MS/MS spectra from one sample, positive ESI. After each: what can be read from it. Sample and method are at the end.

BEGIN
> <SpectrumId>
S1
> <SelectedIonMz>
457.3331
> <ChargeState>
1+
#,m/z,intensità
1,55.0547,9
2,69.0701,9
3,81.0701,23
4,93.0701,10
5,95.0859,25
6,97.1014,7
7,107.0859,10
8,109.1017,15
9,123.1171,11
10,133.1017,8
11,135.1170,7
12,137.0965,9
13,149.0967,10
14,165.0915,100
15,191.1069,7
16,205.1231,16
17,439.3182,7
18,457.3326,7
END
Assigned ions: 165.0915 C10H13O2+, 95.0859 C7H11+, 81.0701 C6H9+. Tentatively CC(=CCCC(C)=CCCC1(C)CCc2c(C)c(O)c(C)c(C)c2O1)CCC=C(CO)CO or a related isomer (C29H44O4, [M+H]+). Class: Prenol lipids. tR 7.5 min.
Possible structures for C29H44O4 [M+H]+ (probability): CC(=CCCC(C)=CCCC1(C)CCc2c(C)c(O)c(C)c(C)c2O1)CCC=C(CO)CO (0.15) | CC(=CCCC1(C)CCc2c(C)c(O)c(C)c(C)c2O1)CCC=C(C)CCCC(C)C(=O)O (in silico) (0.05) | not listed (0.80)

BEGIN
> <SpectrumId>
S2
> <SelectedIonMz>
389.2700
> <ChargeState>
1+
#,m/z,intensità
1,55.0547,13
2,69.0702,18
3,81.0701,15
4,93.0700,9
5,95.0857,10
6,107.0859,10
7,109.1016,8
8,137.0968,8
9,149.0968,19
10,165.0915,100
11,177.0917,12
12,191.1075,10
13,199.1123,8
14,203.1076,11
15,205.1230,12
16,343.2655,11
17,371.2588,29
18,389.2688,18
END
Ion formula C24H37O4+; adduct and structure open. This scan alone may not settle the call. tR 7.5 min.

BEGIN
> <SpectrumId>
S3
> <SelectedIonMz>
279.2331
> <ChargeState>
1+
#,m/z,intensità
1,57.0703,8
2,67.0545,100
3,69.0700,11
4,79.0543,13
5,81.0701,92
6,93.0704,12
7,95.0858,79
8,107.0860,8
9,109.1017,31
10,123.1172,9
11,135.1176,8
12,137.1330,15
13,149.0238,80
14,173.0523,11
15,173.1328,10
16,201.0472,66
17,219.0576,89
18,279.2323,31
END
Ion formula probably C18H31O2+. This scan alone may not settle the call. tR 7.5 min.

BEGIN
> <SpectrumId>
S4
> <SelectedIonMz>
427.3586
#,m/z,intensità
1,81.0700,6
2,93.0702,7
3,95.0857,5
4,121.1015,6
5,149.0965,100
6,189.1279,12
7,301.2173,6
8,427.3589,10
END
Assigned ions: 301.2173 C20H29O2+, 189.1279 C13H17O+, 149.0965 C10H13O+, 93.0702 C7H9+. Ion formula probably C29H47O2+. tR 7.5 min.
Possible structures for C29H46O2 [M+H]+ (probability): CC(C)=CCCC(C)=CCCC(C)CCCC1(C)CCc2c(C)c(O)c(C)c(C)c2O1 (0.30) | C=CC(C(C)CCC=C(C)CCCC(C)C)C1(C)CCc2c(C)c(O)c(C)c(C)c2O1 (0.04) | CC(=CCCC1(C)CCc2c(C)cc(C)c(C)c2O1)CCC=C(C)CCCC(C)CO (in silico) (0.04) | not listed (0.62)

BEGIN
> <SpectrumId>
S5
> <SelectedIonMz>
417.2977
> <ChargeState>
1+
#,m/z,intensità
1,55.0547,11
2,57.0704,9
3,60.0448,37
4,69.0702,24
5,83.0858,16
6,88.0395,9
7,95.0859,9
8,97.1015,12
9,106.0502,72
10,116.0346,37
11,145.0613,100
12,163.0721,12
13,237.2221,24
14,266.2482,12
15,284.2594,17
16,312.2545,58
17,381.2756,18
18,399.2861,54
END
C21H41N2O6+; most likely C21H40N2O6 as [M+H]+. No structure assigned. Class: Carboxylic acids and derivatives. This scan alone may not settle the call. tR 7.5 min.
Possible structures for C21H40N2O6 [M+H]+ (probability): CCCCCCCCCCCCCC(O)CC(=O)NCC(=O)NC(CO)C(=O)O (in silico) (0.12) | CC(C)CCCCCCCCCCC(O)CC(=O)NCC(=O)NC(CO)C(=O)O (in silico) (0.05) | not listed (0.83)

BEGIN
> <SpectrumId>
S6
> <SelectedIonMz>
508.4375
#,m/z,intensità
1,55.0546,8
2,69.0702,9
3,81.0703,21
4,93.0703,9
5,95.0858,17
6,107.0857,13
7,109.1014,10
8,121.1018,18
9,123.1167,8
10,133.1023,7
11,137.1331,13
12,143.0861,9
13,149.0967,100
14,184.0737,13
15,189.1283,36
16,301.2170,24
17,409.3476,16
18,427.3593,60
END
Ion formula probably C31H58NO4+. This scan alone may not settle the call. tR 7.5 min.

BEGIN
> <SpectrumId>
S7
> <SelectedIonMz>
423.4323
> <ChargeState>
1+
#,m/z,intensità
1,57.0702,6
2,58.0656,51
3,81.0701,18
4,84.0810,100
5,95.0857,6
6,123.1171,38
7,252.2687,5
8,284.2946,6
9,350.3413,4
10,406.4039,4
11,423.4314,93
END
Main product ions: 84.0810 C5H10N+, 58.0656 C3H8N+. Likely N-(2,2,6,6-tetramethylpiperidin-4-yl)octadecanamide, CCCCCCCCCCCCCCCCCC(=O)NC1CC(C)(C)NC(C)(C)C1 or a close isomer (C27H54N2O, [M+H]+). Class: Fatty Acyls. tR 7.5 min.
Possible structures for C27H54N2O [M+H]+ (probability): N-(2,2,6,6-tetramethylpiperidin-4-yl)octadecanamide, CCCCCCCCCCCCCCCCCC(=O)NC1CC(C)(C)NC(C)(C)C1 (0.77) | not listed (0.23)

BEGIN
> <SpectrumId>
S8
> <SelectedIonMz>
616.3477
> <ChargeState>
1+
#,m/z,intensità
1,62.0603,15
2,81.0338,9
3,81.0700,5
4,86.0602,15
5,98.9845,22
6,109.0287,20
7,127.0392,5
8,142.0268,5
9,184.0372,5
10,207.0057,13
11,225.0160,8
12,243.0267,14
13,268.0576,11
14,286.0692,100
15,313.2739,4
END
Peaks explained: 243.0267 C6H12O8P+, 207.0057 C6H8O6P+, 109.0287 C6H5O2+, 98.9845 H4O4P+, 86.0602 C4H8NO+, 62.0603 C2H8NO+. Ion formula probably C27H55NO12P+. tR 7.5 min.

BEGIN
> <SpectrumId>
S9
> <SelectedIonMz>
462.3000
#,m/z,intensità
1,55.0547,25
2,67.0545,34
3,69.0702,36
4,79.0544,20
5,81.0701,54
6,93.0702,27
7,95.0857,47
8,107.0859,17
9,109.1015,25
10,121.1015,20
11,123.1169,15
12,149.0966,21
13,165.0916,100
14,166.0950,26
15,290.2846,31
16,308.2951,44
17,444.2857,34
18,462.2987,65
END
Ion formula probably C23H45NO6P+. This ion alone may not settle the call. tR 7.6 min.

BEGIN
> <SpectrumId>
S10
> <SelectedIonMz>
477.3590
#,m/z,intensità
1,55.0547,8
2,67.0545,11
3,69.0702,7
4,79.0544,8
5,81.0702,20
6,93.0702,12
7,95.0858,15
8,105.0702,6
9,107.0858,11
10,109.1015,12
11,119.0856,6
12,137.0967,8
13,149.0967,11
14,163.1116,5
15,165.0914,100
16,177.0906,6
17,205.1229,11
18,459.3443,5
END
Fragment formulas: 165.0914 C10H13O2+, 81.0702 C6H9+. C29H49O5+; most likely C29H48O5 as [M+H]+. No structure assigned. Class: Prenol lipids. tR 7.6 min.

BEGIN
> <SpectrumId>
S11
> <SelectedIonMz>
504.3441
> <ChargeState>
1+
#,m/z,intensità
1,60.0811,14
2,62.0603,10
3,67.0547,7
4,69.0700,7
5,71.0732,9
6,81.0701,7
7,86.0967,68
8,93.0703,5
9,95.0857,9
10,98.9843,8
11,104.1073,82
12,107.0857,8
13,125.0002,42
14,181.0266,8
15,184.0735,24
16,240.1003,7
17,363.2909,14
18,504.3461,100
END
A weak lead: LPC O-16:0, C24H52NO6P, [M+Na]+. This scan alone may not settle the call. tR 7.6 min.

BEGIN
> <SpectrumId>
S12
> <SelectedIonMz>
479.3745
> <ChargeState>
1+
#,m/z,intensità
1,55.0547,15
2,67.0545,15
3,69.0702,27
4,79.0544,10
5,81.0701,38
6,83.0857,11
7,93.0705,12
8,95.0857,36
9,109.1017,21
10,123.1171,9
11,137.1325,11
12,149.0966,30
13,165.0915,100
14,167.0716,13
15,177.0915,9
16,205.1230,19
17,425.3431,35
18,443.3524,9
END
Assigned ions: 425.3431 C29H45O2+, 165.0915 C10H13O2+, 95.0857 C7H11+, 81.0701 C6H9+. Tentatively Cc1c(C)c2c(c(C)c1O)CCC(C)(CCCC(C)CCCC(C)(O)CCC(O)C(C)(C)O)O2 or a related isomer (C29H50O5, [M+H]+). Class: Prenol lipids. tR 7.6 min.
Possible structures for C29H50O5 [M+H]+ (probability): Cc1c(C)c2c(c(C)c1O)CCC(C)(CCCC(C)CCCC(C)(O)CCC(O)C(C)(C)O)O2 (0.12) | CCC(O)C(O)CCC(C)(O)CCCC(C)CCCC1(C)CCc2c(C)c(O)c(C)c(C)c2O1 (0.06) | Cc1c(C)c2c(c(C)c1O)CCC(C)(CCCC(CO)CCCC(CO)CCCC(C)CO)O2 (0.04) | not listed (0.78)

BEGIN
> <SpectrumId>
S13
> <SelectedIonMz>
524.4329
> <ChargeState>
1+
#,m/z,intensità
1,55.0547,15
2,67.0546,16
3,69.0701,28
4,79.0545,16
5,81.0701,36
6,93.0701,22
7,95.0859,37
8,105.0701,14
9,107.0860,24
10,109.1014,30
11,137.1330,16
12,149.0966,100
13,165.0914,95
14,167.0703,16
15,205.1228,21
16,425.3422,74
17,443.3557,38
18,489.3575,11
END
Peaks explained: 443.3557 C29H47O3+, 425.3422 C29H45O2+, 165.0914 C10H13O2+, 149.0966 C10H13O+. C31H58NO5+; most likely C31H54O5 as [M+NH4]+. No structure assigned. tR 7.6 min.

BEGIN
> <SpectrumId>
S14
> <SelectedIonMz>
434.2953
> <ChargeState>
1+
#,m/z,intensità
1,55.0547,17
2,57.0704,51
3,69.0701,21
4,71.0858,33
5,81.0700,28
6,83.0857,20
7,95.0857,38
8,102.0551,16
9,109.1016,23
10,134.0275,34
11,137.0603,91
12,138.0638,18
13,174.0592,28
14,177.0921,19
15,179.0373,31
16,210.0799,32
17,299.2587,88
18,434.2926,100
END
Fragments: 299.2587 C18H35O3+, 137.0603 C8H9O2+, 95.0857 C7H11+, 57.0704 C4H9+. C22H44NO5S+; most likely C22H43NO5S as [M+H]+. No structure assigned. Class: Carboxylic acids and derivatives. tR 7.6 min.

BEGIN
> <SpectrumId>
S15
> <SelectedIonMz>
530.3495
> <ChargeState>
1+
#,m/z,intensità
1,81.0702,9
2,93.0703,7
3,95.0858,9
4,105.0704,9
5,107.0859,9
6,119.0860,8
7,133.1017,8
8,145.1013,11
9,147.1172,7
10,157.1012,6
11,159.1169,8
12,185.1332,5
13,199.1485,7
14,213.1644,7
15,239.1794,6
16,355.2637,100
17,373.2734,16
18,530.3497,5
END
Peaks explained: 373.2734 C24H37O3+, 355.2637 C24H35O2+, 145.1013 C11H13+, 107.0859 C8H11+, 105.0704 C8H9+, 95.0858 C7H11+. Tentatively CC(CCC(=O)O)C1CCC2C3C(O)CC4CC(OC(=O)c5ccccc5)CCC4(C)C3CC(O)C12C or a related isomer (C31H44O6, [M+NH4]+). Class: Steroids and steroid derivatives. tR 7.6 min.
Possible structures for C31H44O6 [M+NH4]+ (probability): CC(CCC(=O)O)C1CCC2C3C(O)CC4CC(OC(=O)c5ccccc5)CCC4(C)C3CC(O)C12C (0.40) | CC(CCC(=O)Oc1cccc(C=O)c1)C1CCC2C3C(O)CC4CC(O)CCC4(C)C3CC(O)C12C (0.07) | CC(CCC(=O)O)C1CCC2C3C(O)CC4CC(O)CCC4(C)C3CC(OC(=O)c3ccccc3)C12C (in silico) (0.04) | not listed (0.49)

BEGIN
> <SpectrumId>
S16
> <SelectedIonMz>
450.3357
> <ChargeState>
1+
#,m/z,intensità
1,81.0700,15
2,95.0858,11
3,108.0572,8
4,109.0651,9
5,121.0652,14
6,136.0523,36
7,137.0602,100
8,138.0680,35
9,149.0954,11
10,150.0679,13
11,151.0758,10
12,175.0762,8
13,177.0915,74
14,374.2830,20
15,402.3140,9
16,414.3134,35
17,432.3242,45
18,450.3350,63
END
Ion formula probably C23H49NO5P+. This ion alone may not settle the call. tR 7.6 min.

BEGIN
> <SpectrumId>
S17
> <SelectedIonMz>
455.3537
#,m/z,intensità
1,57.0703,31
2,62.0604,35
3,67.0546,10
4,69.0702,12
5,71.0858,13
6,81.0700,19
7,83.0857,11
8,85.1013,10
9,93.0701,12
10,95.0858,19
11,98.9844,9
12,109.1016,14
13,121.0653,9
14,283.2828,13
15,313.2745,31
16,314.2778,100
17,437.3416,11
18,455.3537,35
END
C30H47O3+; most likely C30H46O3 as [M+H]+. No structure assigned. This scan alone may not settle the call. tR 7.6 min.

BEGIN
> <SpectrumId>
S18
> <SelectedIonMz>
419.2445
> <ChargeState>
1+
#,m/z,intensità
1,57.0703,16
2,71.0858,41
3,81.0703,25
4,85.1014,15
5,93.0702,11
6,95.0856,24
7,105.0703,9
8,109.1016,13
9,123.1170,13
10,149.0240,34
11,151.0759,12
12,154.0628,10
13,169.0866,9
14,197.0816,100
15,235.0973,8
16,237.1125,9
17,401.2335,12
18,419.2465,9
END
Fragment formulas: 197.0816 C10H13O4+, 149.0240 C8H5O3+, 81.0703 C6H9+, 71.0858 C5H11+. Ion formula probably C24H35O6+. tR 7.6 min.

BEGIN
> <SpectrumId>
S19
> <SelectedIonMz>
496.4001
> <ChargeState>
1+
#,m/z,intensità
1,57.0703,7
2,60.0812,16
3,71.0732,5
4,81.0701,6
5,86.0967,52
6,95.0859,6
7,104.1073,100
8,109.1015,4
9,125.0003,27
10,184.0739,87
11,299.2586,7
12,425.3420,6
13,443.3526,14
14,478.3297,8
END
By mass alone: 104.1073 C5H14NO+, 95.0859 C7H11+, 86.0967 C5H12N+, 81.0701 C6H9+, 60.0812 C3H10N+, 57.0703 C4H9+. Possible markers: 104.1073 (choline). tR 7.6 min.

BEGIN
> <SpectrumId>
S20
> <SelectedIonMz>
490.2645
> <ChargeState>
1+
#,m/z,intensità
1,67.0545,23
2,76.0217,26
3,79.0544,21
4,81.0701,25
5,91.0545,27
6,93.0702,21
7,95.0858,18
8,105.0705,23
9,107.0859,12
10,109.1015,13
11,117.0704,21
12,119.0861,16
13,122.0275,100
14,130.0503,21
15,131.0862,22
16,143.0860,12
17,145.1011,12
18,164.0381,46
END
Formula candidates: C27H40NO5S+ (score 0.27, explains 100%). By mass alone: 131.0862 C10H11+, 130.0503 C5H8NO3+, 117.0704 C9H9+, 105.0705 C8H9+, 93.0702 C7H9+, 91.0545 C7H7+, 81.0701 C6H9+, 67.0545 C5H7+. Possible markers: 91.0545 (benzyl or tropylium). tR 7.7 min.

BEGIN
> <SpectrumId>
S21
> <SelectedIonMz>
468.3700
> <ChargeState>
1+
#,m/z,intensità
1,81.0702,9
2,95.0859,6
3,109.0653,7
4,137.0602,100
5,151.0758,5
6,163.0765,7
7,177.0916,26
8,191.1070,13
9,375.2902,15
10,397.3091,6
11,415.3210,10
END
Fragments: 375.2902 C24H39O3+, 177.0916 C11H13O2+, 137.0602 C8H9O2+. C27H50NO5+; most likely C27H46O5 as [M+NH4]+. No structure assigned. tR 7.7 min.

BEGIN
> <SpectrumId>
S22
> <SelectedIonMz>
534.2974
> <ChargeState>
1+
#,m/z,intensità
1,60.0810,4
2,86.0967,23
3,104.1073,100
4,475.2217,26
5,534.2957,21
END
Fragments: 475.2217 C21H41KO7P+, 104.1073 C5H14NO+, 86.0967 C5H12N+, 60.0810 C3H10N+. Likely the lipid LPC 16:0 (C24H50NO7P, [M+K]+). tR 7.7 min.

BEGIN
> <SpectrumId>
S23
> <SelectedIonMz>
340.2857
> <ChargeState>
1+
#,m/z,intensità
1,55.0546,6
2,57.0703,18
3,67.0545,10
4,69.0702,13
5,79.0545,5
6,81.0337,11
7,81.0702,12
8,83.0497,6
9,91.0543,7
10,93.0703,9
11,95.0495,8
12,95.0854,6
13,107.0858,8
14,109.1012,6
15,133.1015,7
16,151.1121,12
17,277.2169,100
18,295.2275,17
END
C20H38NO3+; most likely C20H34O3 as [M+NH4]+. No structure assigned. tR 7.7 min.
Possible structures for C20H34O3 [M+NH4]+ (probability): ethyl 9-(5-pentylfuran-2-yl)nonanoate, CCCCCc1ccc(CCCCCCCCC(=O)OCC)o1 (0.30) | 11-(5-pentylfuran-2-yl)undecanoic acid, CCCCCc1ccc(CCCCCCCCCCC(=O)O)o1 (0.04) | not listed (0.66)

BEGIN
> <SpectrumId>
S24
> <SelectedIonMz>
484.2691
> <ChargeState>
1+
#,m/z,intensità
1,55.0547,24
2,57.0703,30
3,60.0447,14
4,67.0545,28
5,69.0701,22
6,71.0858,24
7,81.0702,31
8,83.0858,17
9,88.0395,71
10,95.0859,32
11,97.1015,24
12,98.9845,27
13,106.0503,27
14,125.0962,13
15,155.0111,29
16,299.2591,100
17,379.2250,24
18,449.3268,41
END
Main product ions: 299.2591 C18H35O3+, 155.0111 C3H8O5P+, 95.0859 C7H11+, 88.0395 C3H6NO2+, 81.0702 C6H9+, 57.0703 C4H9+. A weak lead: LPS 15:0, C21H42NO9P, [M+H]+. tR 7.7 min.

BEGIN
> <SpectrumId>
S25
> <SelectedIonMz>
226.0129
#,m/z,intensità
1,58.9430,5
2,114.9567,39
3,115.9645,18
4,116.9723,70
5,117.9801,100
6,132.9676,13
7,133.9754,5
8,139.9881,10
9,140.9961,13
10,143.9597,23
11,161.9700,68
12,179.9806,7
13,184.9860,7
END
Reads as inorganic or metal-containing ion. tR 7.7 min.

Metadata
Species: Mus musculus
Instrument: Q Exactive
Data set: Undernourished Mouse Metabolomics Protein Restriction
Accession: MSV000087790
